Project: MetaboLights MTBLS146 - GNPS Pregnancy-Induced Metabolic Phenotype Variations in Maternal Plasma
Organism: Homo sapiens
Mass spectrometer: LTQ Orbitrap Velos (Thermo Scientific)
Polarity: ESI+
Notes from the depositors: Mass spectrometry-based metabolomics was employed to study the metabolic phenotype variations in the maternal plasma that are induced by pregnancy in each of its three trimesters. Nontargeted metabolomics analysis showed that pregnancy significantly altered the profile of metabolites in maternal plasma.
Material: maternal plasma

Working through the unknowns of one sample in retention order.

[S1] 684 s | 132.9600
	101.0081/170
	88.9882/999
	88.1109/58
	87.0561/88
Reads as inorganic or metal-containing ion. A better scan would help confirm this. Confidence 0.78.

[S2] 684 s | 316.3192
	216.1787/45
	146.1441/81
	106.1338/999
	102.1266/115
Ion formula probably C19H42NO2+. A better scan would help confirm this. Much of the strong signal is not assigned to this ion.

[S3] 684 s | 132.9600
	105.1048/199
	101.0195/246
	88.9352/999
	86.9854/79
Reads as inorganic or metal-containing ion. A better scan would help confirm this. Confidence 0.78.
